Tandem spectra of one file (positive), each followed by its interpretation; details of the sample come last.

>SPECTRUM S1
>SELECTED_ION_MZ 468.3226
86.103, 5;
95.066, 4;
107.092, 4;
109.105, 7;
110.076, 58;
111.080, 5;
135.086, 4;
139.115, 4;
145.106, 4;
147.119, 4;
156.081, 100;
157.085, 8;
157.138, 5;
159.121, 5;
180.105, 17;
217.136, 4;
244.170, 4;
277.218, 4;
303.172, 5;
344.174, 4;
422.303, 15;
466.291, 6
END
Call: [M+H]+ of C28H41N3O3; a weak lead is CCC=CCC=CCC=CCC=CCC=CCCCCCC(=O)NC(Cc1ncc[nH]1)C(=O)O or something close to it. This scan alone may not settle the call. Confidence 0.67. tR 4.3 min.
Peaks:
m/z 156.081 C11H10N+
m/z 303.172 C17H23N2O3+
Structure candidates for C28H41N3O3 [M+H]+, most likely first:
0.21 CCC=CCC=CCC=CCC=CCC=CCCCCCC(=O)NC(Cc1ncc[nH]1)C(=O)O
0.79 not listed

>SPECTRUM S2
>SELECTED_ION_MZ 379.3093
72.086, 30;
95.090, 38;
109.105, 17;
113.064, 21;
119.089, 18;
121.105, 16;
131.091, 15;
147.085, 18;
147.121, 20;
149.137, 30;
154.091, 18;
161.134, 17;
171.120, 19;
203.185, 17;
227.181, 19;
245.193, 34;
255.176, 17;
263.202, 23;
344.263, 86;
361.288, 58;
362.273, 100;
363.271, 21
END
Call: Fragments with one fitting formula: 161.134 C12H17+. Formula: undetermined. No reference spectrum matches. tR 5.0 min.

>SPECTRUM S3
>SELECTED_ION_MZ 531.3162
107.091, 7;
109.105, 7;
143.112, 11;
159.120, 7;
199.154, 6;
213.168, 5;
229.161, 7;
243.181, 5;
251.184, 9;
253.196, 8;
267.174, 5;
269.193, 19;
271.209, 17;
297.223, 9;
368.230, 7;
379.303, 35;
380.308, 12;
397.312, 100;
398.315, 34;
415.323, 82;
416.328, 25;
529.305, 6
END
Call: Tentative composition C27H48O8P+. This scan alone may not settle the call. tR 4.8 min.

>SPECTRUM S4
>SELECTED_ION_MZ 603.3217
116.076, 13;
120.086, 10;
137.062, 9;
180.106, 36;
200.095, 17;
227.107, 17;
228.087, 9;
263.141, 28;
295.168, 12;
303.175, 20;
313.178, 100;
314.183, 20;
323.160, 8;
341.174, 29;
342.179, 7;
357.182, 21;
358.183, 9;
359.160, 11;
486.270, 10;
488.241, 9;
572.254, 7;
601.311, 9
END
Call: Likely formula C34H42N4O6 ([M+H]+, ion C34H43N4O6+). This scan alone may not settle the call. Confidence 0.80. tR 4.7 min.
Peaks:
m/z 227.107 C15H15O2+
m/z 228.087 C10H14NO5+
m/z 263.141 C14H19N2O3+
m/z 295.168 C15H23N2O4+
m/z 313.178 C15H25N2O5+
m/z 323.160 C16H23N2O5+
m/z 341.174 C16H25N2O6+
m/z 359.160 C19H23N2O5+
m/z 486.270 C31H36NO4+
m/z 488.241 C32H30N3O2+

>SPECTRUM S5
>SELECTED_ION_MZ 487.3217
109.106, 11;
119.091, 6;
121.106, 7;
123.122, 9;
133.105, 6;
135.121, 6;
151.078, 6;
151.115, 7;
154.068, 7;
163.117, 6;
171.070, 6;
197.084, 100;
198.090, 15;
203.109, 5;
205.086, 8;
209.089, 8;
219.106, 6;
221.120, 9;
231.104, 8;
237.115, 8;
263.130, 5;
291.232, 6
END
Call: Ranked ion formulas (unconfirmed): C25H47N2O5S+ (73% of fragment height). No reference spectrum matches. tR 8.0 min.

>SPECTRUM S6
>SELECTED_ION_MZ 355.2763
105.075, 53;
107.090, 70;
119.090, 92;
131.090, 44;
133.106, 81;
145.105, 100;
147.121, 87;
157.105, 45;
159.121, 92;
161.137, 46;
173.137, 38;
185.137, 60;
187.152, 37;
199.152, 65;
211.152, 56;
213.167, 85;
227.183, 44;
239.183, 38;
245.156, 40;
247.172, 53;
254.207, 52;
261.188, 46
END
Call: Ranked ion formulas (unconfirmed): C20H39N2OS+ (82% of fragment height). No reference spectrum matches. tR 5.5 min.

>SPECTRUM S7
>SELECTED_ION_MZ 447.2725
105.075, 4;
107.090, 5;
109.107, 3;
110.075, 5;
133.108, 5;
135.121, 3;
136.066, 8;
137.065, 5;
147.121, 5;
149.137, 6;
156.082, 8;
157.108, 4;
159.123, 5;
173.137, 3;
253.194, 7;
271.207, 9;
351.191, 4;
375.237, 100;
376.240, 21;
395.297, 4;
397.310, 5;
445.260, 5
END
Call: The ion is C24H40NaO6+. Another ion of the same compound would help confirm this. tR 4.6 min.

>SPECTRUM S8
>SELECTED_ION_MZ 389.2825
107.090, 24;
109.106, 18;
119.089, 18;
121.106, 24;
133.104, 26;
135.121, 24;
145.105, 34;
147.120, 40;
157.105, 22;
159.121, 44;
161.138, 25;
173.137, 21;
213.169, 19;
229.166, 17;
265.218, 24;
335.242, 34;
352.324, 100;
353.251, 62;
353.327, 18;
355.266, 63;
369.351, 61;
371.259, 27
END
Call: Tentative composition C23H37N2O3+. Some main peaks are unassigned, so the spectrum may be mixed. tR 5.7 min.

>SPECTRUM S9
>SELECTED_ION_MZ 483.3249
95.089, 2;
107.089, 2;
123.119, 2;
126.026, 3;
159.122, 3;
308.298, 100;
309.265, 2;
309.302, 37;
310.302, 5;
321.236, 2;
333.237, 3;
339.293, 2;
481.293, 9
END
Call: Ranked ion formulas (unconfirmed): C29H43N2O4+ (70% of fragment height). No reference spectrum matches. tR 6.7 min.

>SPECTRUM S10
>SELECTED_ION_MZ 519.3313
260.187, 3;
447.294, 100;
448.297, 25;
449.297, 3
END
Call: Ranked ion formulas (unconfirmed): C25H47N2O9+ (87% of fragment height). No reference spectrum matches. tR 5.2 min.

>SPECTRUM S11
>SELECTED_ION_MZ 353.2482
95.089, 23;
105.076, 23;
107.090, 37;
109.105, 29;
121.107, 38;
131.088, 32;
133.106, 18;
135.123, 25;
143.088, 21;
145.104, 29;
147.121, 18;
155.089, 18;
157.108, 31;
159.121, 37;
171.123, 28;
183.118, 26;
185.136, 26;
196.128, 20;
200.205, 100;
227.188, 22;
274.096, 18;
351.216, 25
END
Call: The ion is C24H33O2+. This scan alone may not settle the call. Some main peaks are unassigned, so the spectrum may be mixed. tR 5.0 min.

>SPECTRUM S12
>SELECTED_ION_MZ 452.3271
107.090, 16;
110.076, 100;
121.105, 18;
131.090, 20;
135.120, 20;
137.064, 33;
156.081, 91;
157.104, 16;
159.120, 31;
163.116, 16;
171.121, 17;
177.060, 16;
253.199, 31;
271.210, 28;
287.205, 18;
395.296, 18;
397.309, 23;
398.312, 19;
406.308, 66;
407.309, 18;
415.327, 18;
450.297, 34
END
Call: Losses from the precursor: CH3NO to 407.309. Formula: undetermined. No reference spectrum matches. tR 4.6 min.

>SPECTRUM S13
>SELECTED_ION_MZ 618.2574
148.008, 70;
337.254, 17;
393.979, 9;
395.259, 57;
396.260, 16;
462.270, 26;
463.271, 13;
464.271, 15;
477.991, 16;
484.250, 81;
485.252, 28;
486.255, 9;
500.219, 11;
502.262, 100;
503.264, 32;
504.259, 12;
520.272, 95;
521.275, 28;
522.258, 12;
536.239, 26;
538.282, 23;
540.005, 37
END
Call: Tentative composition C26H46NNaO10PS+. tR 4.3 min.

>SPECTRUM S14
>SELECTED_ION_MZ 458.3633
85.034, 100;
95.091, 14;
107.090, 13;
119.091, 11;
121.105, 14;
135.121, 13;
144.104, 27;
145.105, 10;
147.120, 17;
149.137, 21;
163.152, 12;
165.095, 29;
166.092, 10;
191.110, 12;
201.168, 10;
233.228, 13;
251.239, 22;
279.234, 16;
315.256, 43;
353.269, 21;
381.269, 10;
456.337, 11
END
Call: Fragments with one fitting formula: 144.104 C7H14NO2+. Formula: undetermined. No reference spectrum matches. tR 5.9 min.

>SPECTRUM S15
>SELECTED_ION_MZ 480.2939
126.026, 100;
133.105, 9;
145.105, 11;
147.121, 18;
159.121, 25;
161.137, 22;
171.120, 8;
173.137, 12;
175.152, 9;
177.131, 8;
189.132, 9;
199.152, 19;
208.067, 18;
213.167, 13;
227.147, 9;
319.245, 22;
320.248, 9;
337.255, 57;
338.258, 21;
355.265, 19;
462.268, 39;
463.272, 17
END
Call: Tentative composition C26H42NO7+. The call may need more than this one scan. Some main peaks are unassigned, so the spectrum may be mixed. tR 4.2 min.

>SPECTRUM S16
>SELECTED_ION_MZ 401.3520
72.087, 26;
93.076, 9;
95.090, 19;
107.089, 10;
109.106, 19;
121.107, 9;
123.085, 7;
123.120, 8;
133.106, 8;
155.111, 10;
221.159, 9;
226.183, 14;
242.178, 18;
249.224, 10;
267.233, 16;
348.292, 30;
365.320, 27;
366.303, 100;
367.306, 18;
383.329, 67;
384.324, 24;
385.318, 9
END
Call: Losses from the precursor: NH3 to 384.324. Formula: undetermined. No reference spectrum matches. tR 4.8 min.

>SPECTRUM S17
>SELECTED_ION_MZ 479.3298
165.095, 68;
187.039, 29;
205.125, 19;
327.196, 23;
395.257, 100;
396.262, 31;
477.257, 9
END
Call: Tentative composition C30H48KO2+. Another ion of the same compound would help confirm this. tR 7.7 min.

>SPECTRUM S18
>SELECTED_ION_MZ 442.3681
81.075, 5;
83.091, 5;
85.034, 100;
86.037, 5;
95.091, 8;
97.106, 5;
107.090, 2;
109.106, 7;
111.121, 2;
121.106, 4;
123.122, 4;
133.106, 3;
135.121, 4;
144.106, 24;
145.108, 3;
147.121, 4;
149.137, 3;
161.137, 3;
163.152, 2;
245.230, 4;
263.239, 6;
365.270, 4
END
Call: Tentative composition C29H48NO2+. Another ion of the same compound would help confirm this. tR 5.8 min.

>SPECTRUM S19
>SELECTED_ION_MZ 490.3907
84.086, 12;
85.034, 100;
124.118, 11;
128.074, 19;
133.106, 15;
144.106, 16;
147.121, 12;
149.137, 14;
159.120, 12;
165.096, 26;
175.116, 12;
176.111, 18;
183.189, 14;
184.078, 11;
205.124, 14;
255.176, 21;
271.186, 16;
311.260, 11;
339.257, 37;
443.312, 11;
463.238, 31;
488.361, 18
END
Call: Tentative composition C30H52NO4+. tR 5.4 min.

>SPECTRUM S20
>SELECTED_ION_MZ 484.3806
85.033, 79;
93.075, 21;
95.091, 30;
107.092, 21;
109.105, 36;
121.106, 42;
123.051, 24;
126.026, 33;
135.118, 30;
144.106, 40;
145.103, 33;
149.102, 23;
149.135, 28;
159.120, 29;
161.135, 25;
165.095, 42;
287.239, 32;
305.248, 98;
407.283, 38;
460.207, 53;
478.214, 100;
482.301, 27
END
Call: Fragments with one fitting formula: 149.135 C11H17+, 135.118 C10H15+. Formula: undetermined. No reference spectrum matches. tR 6.1 min.

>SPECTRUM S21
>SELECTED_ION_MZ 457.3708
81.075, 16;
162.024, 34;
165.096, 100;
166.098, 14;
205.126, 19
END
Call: Tentative composition C30H49O3+. This scan alone may not settle the call. tR 8.1 min.

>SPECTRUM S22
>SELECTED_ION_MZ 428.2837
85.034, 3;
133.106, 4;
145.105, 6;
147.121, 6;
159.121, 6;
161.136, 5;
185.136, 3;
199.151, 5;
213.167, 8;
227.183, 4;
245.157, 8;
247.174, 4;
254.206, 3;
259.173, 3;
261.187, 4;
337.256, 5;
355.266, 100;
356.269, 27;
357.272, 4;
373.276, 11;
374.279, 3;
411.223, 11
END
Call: Ranked ion formulas (unconfirmed): C23H42NO4S+ (79% of fragment height). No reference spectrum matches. tR 5.4 min.

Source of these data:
Organism or sample type: Mus musculus
Instrument: impact
Material: feces
Latitude and longitude as deposited: 32.84 N, 117.26 W
Treatment: Trypanosoma cruzi infection (CL+Luc)
Extract: 50% methanol
Time: day 0 post-infection
Infection phase: pre
Method: LC-MS C18 positive ESI, maXis Impact
Health: Chagas disease (infected)
Tags: Chagas, fecal, Trypanosoma cruzi
